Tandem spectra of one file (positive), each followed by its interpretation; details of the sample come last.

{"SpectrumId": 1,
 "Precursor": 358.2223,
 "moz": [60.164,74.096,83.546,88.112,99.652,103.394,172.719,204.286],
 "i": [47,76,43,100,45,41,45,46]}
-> Tentative composition C18H32NO6+. Another ion of the same compound would help confirm this. Some main peaks are unassigned, so the spectrum may be mixed. The spectrum may be mixed. Elutes at 28.5 min. CE 30.

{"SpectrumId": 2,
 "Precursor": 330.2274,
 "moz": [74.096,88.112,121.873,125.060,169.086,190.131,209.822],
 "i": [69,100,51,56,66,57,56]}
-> Tentative composition C17H32NO5+. The spectrum may be mixed. Elutes at 28.5 min. CE 30.
Peak formulas, by exact mass: 74.096 = C4H12N+ | 88.112 = C5H14N+ | 125.060 = C7H9O2+ | 169.086 = C9H13O3+

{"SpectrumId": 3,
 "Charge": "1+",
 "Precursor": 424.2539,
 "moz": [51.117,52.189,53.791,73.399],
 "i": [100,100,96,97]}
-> Tentative composition C19H38NO9+. Another ion of the same compound would help confirm this. Some main peaks are unassigned, so the spectrum may be mixed. Elutes at 28.5 min. CE 30.

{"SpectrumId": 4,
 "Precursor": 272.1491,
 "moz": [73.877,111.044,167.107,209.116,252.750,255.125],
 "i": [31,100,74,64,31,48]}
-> Tentative composition C13H22NO5+. Elutes at 28.5 min. CE 30.
Peak formulas, by exact mass: 111.044 = C6H7O2+ | 167.107 = C10H15O2+ | 209.116 = C12H17O3+ (loss of CH5NO2)

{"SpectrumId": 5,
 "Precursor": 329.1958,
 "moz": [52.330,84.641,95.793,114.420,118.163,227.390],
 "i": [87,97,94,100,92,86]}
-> Tentative composition C17H29O6+. Another ion of the same compound would help confirm this. Some main peaks are unassigned, so the spectrum may be mixed. The spectrum may be mixed. Elutes at 28.5 min. CE 30.

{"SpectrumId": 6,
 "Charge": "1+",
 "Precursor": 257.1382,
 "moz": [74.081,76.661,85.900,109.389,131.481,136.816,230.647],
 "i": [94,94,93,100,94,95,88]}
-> Tentative composition C13H21O5+. Another ion of the same compound would help confirm this. Some main peaks are unassigned, so the spectrum may be mixed. Elutes at 28.5 min. CE 30.

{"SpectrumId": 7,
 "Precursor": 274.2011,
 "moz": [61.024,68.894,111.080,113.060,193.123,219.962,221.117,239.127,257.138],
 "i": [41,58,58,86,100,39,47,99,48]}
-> Tentative composition C14H28NO4+. This scan alone may not settle the call. The spectrum may be mixed. Elutes at 28.5 min. CE 30.

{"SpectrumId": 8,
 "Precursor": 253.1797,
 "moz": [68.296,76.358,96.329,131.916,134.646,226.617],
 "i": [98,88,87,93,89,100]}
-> Tentative composition C15H25O3+. This scan alone may not settle the call. Some main peaks are unassigned, so the spectrum may be mixed. The spectrum may be mixed. Elutes at 28.5 min. CE 30.

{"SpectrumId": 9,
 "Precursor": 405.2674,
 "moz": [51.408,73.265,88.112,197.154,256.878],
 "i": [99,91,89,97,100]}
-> Tentative composition C20H38NO7+. What was isolated is the M+1 isotope of that ion. The spectrum may be mixed. Elutes at 28.5 min. CE 30.

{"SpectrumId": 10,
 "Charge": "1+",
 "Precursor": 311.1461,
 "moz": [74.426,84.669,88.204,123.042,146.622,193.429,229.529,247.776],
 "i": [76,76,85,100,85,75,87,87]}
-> Tentative composition C14H24NaO6+. Another ion of the same compound would help confirm this. Some main peaks are unassigned, so the spectrum may be mixed. The spectrum may be mixed. Elutes at 28.5 min. CE 30.

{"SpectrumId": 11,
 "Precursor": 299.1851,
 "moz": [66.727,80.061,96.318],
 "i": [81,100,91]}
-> Tentative composition C16H27O5+. Another ion of the same compound would help confirm this. Some main peaks are unassigned, so the spectrum may be mixed. The spectrum may be mixed. Elutes at 28.5 min. CE 30.

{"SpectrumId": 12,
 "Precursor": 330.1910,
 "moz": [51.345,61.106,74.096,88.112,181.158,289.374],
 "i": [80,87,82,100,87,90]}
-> Tentative composition C16H28NO6+. The spectrum may be mixed. Elutes at 28.5 min. CE 30.
Structure candidates for C16H27NO6 [M+H]+, most likely first: Gabapentin enacarbil, CC(OC(=O)NCC1(CC(=O)O)CCCCC1)OC(=O)C(C)C, p=0.26 | other, p=0.74
Peak formulas, by exact mass: 74.096 = C4H12N+ | 88.112 = C5H14N+ | 181.158 = C12H21O+

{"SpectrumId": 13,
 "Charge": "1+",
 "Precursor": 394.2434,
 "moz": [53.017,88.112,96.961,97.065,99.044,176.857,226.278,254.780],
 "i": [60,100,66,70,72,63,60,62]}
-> Tentative composition C18H36NO8+. Another ion of the same compound would help confirm this. Some main peaks are unassigned, so the spectrum may be mixed. Elutes at 28.5 min. CE 30.

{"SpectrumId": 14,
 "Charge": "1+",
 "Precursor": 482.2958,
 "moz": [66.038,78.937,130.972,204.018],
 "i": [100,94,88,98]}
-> Tentative composition C22H44NO10+. Another ion of the same compound would help confirm this. Some main peaks are unassigned, so the spectrum may be mixed. Elutes at 28.5 min. CE 30.

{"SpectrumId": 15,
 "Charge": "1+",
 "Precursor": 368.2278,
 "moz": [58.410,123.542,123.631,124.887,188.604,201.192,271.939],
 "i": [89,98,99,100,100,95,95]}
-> Tentative composition C16H34NO8+. Another ion of the same compound would help confirm this. Some main peaks are unassigned, so the spectrum may be mixed. Elutes at 28.5 min. CE 30.

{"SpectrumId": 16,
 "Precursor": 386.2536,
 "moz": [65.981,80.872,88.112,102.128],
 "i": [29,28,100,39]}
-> Tentative composition C20H36NO6+. This scan alone may not settle the call. The spectrum may be mixed. Elutes at 28.5 min. CE 30.
Peak formulas, by exact mass: 88.112 = C5H14N+ | 102.128 = C6H16N+

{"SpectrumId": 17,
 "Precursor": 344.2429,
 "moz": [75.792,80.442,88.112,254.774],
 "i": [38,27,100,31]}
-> Tentative composition C18H34NO5+. This scan alone may not settle the call. The spectrum may be mixed. Elutes at 28.5 min. CE 30.
Peak formulas, by exact mass: 88.112 = C5H14N+

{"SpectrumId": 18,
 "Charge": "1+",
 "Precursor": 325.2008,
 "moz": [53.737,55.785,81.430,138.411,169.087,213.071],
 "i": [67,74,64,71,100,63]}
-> Tentative composition C18H29O5+. This scan alone may not settle the call. Some main peaks are unassigned, so the spectrum may be mixed. Elutes at 28.5 min. CE 30.

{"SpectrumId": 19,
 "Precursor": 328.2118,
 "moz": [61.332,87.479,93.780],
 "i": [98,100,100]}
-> Tentative composition C17H30NO5+. This scan alone may not settle the call. Some main peaks are unassigned, so the spectrum may be mixed. The spectrum may be mixed. Elutes at 28.5 min. CE 30.

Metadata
Mass spectrometer: Thermo Orbitrap ID-X Tribrid
Study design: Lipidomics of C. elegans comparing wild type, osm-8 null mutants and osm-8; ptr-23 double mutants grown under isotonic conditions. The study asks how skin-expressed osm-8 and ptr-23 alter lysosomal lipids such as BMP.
This injection: run type: pooled QC; method: positive mode lipidomics, C18; material: Worms; chromatography: Reversed phase; Thermo Accucore Vanquish C18+ UHPLC (100 x 2.1mm, 1.5um)
Project: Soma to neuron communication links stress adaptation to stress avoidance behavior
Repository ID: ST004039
